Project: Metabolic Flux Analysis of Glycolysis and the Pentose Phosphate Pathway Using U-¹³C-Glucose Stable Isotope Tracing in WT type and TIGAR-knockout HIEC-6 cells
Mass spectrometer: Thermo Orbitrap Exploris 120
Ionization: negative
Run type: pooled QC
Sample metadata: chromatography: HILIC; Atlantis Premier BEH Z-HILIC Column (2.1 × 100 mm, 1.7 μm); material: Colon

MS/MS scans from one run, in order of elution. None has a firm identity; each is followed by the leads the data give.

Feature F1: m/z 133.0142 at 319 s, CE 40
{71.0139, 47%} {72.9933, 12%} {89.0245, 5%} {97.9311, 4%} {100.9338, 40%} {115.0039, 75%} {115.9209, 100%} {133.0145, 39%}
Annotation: Ion formula C4H5O5-; adduct and structure open. The spectrum may be mixed.

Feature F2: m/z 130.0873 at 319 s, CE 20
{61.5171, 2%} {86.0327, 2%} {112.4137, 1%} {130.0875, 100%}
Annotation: Ion formula C6H12NO2-; adduct and structure open. This scan alone may not settle the call.

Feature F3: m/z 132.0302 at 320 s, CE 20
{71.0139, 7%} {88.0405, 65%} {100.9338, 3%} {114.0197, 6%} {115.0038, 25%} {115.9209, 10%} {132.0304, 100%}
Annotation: Likely Aspartic acid, NC(CC(=O)O)C(=O)O (C4H7NO4, [M-H]-). Likely class: Carboxylic acids and derivatives.
Possible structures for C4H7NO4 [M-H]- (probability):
Aspartic acid, NC(CC(=O)O)C(=O)O 83%
something else 17%
Peak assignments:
132.0304 C4H6NO4- precursor
115.0038 C4H3O4- (loss of NH3)
114.0197 C4H4NO3- (loss of H2O)
88.0405 C3H6NO2- (loss of CO2)
71.0139 C3H3O2- (loss of CH3NO2)

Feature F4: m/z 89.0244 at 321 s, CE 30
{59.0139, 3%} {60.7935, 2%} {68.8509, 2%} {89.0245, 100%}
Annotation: Ion formula C3H5O3-; adduct and structure open. This scan alone may not settle the call.

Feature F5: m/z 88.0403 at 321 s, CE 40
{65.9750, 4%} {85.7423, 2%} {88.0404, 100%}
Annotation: Ion formula C3H6NO2-; adduct and structure open. Possibly formed in the source.

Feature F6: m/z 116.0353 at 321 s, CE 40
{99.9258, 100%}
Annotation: Ion formula probably C4H6NO3-.

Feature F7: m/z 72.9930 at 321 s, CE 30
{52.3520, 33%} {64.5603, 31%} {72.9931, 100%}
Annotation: Ion formula probably C2HO3-. This ion alone may not settle the call. The spectrum may be mixed.

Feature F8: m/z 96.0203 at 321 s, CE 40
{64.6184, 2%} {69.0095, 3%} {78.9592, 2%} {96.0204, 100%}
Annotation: Ion C3H2N3O-, likely [M-H]- of C3H3N3O; structure open.
